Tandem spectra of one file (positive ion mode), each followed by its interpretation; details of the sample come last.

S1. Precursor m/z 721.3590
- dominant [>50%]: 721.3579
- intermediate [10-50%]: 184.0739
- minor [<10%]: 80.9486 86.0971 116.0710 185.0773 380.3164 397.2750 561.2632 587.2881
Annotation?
Fragments with one fitting formula: 116.0710 C5H10NO2+, 86.0971 C5H12N+. RT 429 s.

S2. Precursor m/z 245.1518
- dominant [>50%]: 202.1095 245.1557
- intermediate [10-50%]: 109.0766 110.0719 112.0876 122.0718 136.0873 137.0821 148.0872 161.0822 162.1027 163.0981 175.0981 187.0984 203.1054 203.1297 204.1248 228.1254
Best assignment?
Precursor loses NH3 to 228.1254, C3H6 to 203.1054. Fragments with one fitting formula: 148.0872 C8H10N3+, 136.0873 C7H10N3+, 122.0718 C6H8N3+, 112.0876 C5H10N3+, 110.0719 C5H8N3+, 109.0766 C6H9N2+. Tentative formulas, best first: C12H17N6+, score 0.45. RT 445 s.

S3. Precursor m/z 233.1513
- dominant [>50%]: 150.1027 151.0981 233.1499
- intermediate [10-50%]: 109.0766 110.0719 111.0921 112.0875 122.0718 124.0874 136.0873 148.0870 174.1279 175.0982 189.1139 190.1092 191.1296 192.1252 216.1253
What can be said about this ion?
Precursor loses NH3 to 216.1253. Tentative formulas, best first: C11H17N6+, score 0.71. Assuming C11H17N6+: assigned ions: 216.1253 C11H14N5+, 192.1252 C9H14N5+, 191.1296 C10H15N4+, 190.1092 C9H12N5+, 189.1139 C10H13N4+, 175.0982 C9H11N4+, 151.0981 C7H11N4+, 150.1027 C8H12N3+, 148.0870 C8H10N3+, 136.0873 C7H10N3+, 124.0874 C6H10N3+, 122.0718 C6H8N3+, 112.0875 C5H10N3+, 111.0921 C6H11N2+, 110.0719 C5H8N3+, 109.0766 C6H9N2+. RT 394 s.

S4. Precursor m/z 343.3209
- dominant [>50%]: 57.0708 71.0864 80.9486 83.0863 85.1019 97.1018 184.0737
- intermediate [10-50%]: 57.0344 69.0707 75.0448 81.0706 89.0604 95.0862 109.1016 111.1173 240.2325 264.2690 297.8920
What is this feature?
Fragments with one fitting formula: 111.1173 C8H15+, 109.1016 C8H13+, 97.1018 C7H13+, 95.0862 C7H11+, 89.0604 C4H9O2+, 85.1019 C6H13+, 83.0863 C6H11+, 81.0706 C6H9+, 75.0448 C3H7O2+, 71.0864 C5H11+, 69.0707 C5H9+, 57.0344 C3H5O+. RT 395 s.

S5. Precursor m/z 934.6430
- dominant [>50%]: 415.1763 [C23H27O7+] 471.2391 [C27H35O7+] 527.3018 [C31H43O7+]
- intermediate [10-50%]: 219.1750 [C15H23O+] 416.1798 472.2426 528.3052 563.2294 619.2918 675.3553
- minor [<10%]: 83.0499 [C5H7O+] 149.0602 [C9H9O2+] 163.1120 [C11H15O+] 564.2322 583.3660 [C35H51O7+] 620.2971 731.4152 732.4189
Best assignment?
Likely CC(C)(C)c1cc(CCC(=O)OCC(CO)(COC(=O)CCc2cc(C(C)(C)C)c(O)c(C(C)(C)C)c2)COC(=O)CCc2cc(C(C)(C)C)c(O)c(C(C)(C)C)c2)cc(C(C)(C)C)c1O (C56H84O10, [M+NH4]+). RT 454 s.
Candidates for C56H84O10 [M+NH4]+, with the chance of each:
- CC(C)(C)c1cc(CCC(=O)OCC(CO)(COC(=O)CCc2cc(C(C)(C)C)c(O)c(C(C)(C)C)c2)COC(=O)CCc2cc(C(C)(C)C)c(O)c(C(C)(C)C)c2)cc(C(C)(C)C)c1O (74%)
- other (26%)

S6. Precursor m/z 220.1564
- dominant [>50%]: 112.0875 [C5H10N3+] 136.0872 [C7H10N3+] 177.1135 178.1093 [C8H12N5+] 220.1556 [precursor]
- intermediate [10-50%]: 97.0767 [C5H9N2+] 109.0766 [C6H9N2+] 110.0719 [C5H8N3+] 111.0922 [C6H11N2+] 124.0874 [C6H10N3+] 137.0821 [C6H9N4+] 138.1028 [C7H12N3+] 150.1028 [C8H12N3+] 151.0979 [C7H11N4+] 161.0825 [C8H9N4+] 162.1028 [C9H12N3+] 179.1294 [C9H15N4+] 203.1290
What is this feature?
Ion formula probably C11H18N5+. RT 404 s.

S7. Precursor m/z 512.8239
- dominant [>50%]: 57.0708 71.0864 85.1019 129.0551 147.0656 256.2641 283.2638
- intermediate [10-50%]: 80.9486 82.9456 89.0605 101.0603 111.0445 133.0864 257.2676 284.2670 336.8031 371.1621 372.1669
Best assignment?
Fragments with one fitting formula: 133.0864 C6H13O3+, 129.0551 C6H9O3+, 111.0445 C6H7O2+, 101.0603 C5H9O2+, 89.0605 C4H9O2+, 85.1019 C6H13+, 71.0864 C5H11+, 57.0708 C4H9+. RT 402 s.

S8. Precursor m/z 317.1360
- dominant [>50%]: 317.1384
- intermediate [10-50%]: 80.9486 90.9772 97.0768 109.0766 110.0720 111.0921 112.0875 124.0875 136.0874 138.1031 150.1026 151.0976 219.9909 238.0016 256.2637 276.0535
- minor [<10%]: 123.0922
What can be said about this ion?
Fragments with one fitting formula: 138.1031 C7H12N3+, 136.0874 C7H10N3+, 124.0875 C6H10N3+, 123.0922 C7H11N2+, 112.0875 C5H10N3+, 111.0921 C6H11N2+, 110.0720 C5H8N3+, 109.0766 C6H9N2+, 97.0768 C5H9N2+. RT 462 s.

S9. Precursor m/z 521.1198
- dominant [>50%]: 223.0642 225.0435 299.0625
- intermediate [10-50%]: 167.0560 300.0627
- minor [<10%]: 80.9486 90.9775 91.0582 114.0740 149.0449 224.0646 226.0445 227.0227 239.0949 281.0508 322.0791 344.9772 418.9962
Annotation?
Reads as siloxane background ion. RT 453 s.

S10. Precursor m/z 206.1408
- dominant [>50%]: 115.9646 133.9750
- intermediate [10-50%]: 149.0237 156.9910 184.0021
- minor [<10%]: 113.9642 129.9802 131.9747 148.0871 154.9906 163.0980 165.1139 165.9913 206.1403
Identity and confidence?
Ion formula probably C10H16N5+. The call may need more than this one scan. Much of the strong signal is not assigned to this ion. RT 412 s.

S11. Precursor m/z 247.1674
- dominant [>50%]: 124.0873 [C6H10N3+]
- intermediate [10-50%]: 136.0871 [C7H10N3+] 247.1674 [precursor]
- minor [<10%]: 109.0765 [C6H9N2+] 110.0718 [C5H8N3+] 111.0922 [C6H11N2+] 112.0875 [C5H10N3+] 137.0824 [C6H9N4+] 138.1029 [C7H12N3+] 148.0870 [C8H10N3+] 150.1028 [C8H12N3+] 162.1026 [C9H12N3+] 163.0978 [C8H11N4+] 164.1183 [C9H14N3+] 165.1137 [C8H13N4+] 189.1138 [C10H13N4+] 204.1254 [C10H14N5+] 230.1410 [C12H16N5+]
Identity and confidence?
Ion formula probably C12H19N6+. The call may need more than this one scan. RT 439 s.

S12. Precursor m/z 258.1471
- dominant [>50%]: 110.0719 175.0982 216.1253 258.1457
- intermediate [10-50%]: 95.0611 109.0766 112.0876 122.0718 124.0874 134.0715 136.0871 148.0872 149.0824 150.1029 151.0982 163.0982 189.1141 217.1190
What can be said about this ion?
Fragments with one fitting formula: 150.1029 C8H12N3+, 136.0871 C7H10N3+, 124.0874 C6H10N3+, 122.0718 C6H8N3+, 112.0876 C5H10N3+, 110.0719 C5H8N3+, 109.0766 C6H9N2+, 95.0611 C5H7N2+. Tentative formulas, best first: C12H16N7+, score 0.23. RT 466 s.

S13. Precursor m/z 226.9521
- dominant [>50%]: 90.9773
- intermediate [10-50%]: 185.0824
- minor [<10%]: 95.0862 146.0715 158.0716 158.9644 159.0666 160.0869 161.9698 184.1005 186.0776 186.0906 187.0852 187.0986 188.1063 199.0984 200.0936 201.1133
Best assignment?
Reads as salt cluster ion (C3H3O6Na4+). RT 476 s.

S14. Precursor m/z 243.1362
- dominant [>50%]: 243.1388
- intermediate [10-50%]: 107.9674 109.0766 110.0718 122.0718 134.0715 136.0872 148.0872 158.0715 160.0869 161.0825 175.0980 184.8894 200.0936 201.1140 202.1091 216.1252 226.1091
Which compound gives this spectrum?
Precursor loses NH3 to 226.1091, HCN to 216.1252. Fragments with one fitting formula: 158.0715 C9H8N3+, 148.0872 C8H10N3+, 136.0872 C7H10N3+, 134.0715 C7H8N3+, 122.0718 C6H8N3+, 110.0718 C5H8N3+, 109.0766 C6H9N2+. RT 434 s.

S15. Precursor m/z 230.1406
- dominant [>50%]: 230.1405 [precursor]
- intermediate [10-50%]: 110.0718 [C5H8N3+] 122.0717 [C6H8N3+] 134.0714 [C7H8N3+] 136.0871 [C7H10N3+] 146.0714 [C8H8N3+] 147.0668 [C7H7N4+] 148.0869 [C8H10N3+] 149.0824 [C7H9N4+] 161.0822 [C8H9N4+] 163.0981 [C8H11N4+] 187.0984 [C10H11N4+] 188.0933 [C9H10N5+] 189.1148 [C10H13N4+] 190.1089 [C9H12N5+] 191.1169 [C9H13N5+•] 202.1092 [C10H12N5+] 214.1100 [C11H12N5+]
Best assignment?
Ion formula probably C12H16N5+. RT 464 s.

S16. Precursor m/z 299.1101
- dominant [>50%]: 213.0737 [C8H14NaO5+] 299.1105 [precursor]
- intermediate [10-50%]: 83.0863 [C6H11+] 110.0720 127.0370 [C4H8NaO3+] 133.0652 [C9H9O+] 134.0689 195.0632 [C8H12NaO4+] 282.2802
- minor [<10%]: 80.9487 81.0707 [C6H9+] 90.9773 95.0863 [C7H11+] 97.1018 [C7H13+] 109.1017 [C8H13+] 112.0873 136.0869 175.0984
What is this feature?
Ion C12H20NaO7+, likely [M+Na]+ of C12H20O7; structure open. This scan alone may not settle the call. RT 398 s.

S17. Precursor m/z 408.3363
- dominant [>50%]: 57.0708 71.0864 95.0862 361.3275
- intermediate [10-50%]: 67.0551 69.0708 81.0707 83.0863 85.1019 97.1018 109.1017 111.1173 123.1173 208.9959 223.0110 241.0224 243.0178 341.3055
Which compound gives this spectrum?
Fragments with one fitting formula: 123.1173 C9H15+, 111.1173 C8H15+, 109.1017 C8H13+, 97.1018 C7H13+, 95.0862 C7H11+, 85.1019 C6H13+, 83.0863 C6H11+, 81.0707 C6H9+, 71.0864 C5H11+, 69.0708 C5H9+, 67.0551 C5H7+. RT 411 s.

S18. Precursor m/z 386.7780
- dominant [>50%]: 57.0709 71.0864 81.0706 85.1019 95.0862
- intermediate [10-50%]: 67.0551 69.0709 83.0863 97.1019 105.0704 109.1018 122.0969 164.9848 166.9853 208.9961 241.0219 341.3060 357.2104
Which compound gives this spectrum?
Fragments with one fitting formula: 122.0969 C8H12N+, 109.1018 C8H13+, 105.0704 C8H9+, 97.1019 C7H13+, 95.0862 C7H11+, 85.1019 C6H13+, 83.0863 C6H11+, 81.0706 C6H9+, 71.0864 C5H11+, 67.0551 C5H7+. RT 412 s.

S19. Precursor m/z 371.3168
- dominant [>50%]: 129.0550 [C6H9O3+] 147.0656 [C6H11O4+]
- intermediate [10-50%]: 57.0708 [C4H9+] 71.0864 [C5H11+] 89.0605 90.9772 91.0582 101.0604 [C5H9O2+] 111.0447 [C6H7O2+] 184.0734 259.0580 285.0106 294.0525
- minor [<10%]: 80.9486 111.0923 112.0877 114.0737 133.0862
What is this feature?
Likely Di(2-ethylhexyl) adipate, CCCCC(CC)COC(=O)CCCCC(=O)OCC(CC)CCCC or a close isomer (C22H42O4, [M+H]+). RT 440 s.
Candidates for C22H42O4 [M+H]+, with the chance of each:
- Di(2-ethylhexyl) adipate, CCCCC(CC)COC(=O)CCCCC(=O)OCC(CC)CCCC (50%)
- other (50%)

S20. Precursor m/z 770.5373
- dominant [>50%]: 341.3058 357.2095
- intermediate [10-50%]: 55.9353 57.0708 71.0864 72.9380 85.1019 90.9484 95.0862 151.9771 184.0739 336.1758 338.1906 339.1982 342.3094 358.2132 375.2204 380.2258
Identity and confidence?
Fragments with one fitting formula: 95.0862 C7H11+, 85.1019 C6H13+, 71.0864 C5H11+. RT 411 s.

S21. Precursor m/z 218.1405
- dominant [>50%]: 153.9372 175.0982 [C9H11N4+] 218.1401 [precursor]
- intermediate [10-50%]: 60.0565 109.0765 [C6H9N2+] 110.0718 [C5H8N3+] 134.0716 [C7H8N3+] 135.0667 [C6H7N4+] 136.0870 [C7H10N3+] 137.0822 [C6H9N4+] 149.0823 [C7H9N4+] 158.0715 [C9H8N3+] 171.9479 176.0930 [C8H10N5+] 176.1173 176.9535 177.1006 177.1136
Best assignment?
Ion formula probably C11H16N5+. RT 395 s.

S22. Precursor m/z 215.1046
- dominant [>50%]: 151.9411 173.0825 [C9H9N4+] 174.0779 [C8H8N5+] 175.0981 [C9H11N4+] 188.0936 [C9H10N5+] 215.1050 [precursor]
- intermediate [10-50%]: 134.0716 [C7H8N3+] 146.0715 [C8H8N3+] 147.0668 [C7H7N4+] 148.0870 [C8H10N3+] 174.0903 [C9H10N4+•] 174.1031 174.9572 176.1061 187.0983 189.1134 192.0195 199.0983
Best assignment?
Ion formula probably C10H11N6+. The call may need more than this one scan. RT 465 s.

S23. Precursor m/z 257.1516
- dominant [>50%]: 110.0718 [C5H8N3+] 134.0714 [C7H8N3+] 148.0869 [C8H10N3+] 149.0824 [C7H9N4+] 173.0824 [C9H9N4+] 175.0981 [C9H11N4+] 214.1094 [C11H12N5+] 215.1049 [C10H11N6+] 216.1270 257.1525 [precursor]
- intermediate [10-50%]: 109.0766 [C6H9N2+] 122.0718 [C6H8N3+] 136.0871 [C7H10N3+] 161.0825 [C8H9N4+] 176.0933 [C8H10N5+] 215.1294 [C12H15N4+] 230.1403 [C12H16N5+] 240.1245
Annotation?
Ion formula probably C13H17N6+. Another ion of the same compound would help confirm this. RT 473 s.

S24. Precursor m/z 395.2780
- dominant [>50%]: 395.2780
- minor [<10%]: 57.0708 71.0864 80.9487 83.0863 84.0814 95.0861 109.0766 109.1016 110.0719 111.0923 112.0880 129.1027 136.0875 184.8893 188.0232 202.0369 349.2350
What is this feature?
Fragments with one fitting formula: 136.0875 C7H10N3+, 129.1027 C6H13N2O+, 111.0923 C6H11N2+, 110.0719 C5H8N3+, 109.1016 C8H13+, 109.0766 C6H9N2+, 95.0861 C7H11+, 84.0814 C5H10N+, 83.0863 C6H11+, 71.0864 C5H11+, 57.0708 C4H9+. RT 412 s.

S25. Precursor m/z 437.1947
- dominant [>50%]: 437.1942 [precursor]
- minor [<10%]: 57.0708 [C4H9+] 71.0863 [C5H11+] 80.9486 85.1018 [C6H13+] 89.0604 90.9773 95.0860 [C7H11+] 96.9224 105.0704 [C8H9+] 111.0920 112.0874 121.0653 [C8H9O+] 133.0863 184.8891 303.1211 [C15H20NaO5+] 390.2918 390.3630
Annotation?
Ion formula probably C24H30NaO6+. RT 412 s.

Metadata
Sample origin: Mus musculus
Acquired on: Q Exactive Plus
Treatment: acetamiprid
Strain: Neuro-2a
Material: cells
Dataset: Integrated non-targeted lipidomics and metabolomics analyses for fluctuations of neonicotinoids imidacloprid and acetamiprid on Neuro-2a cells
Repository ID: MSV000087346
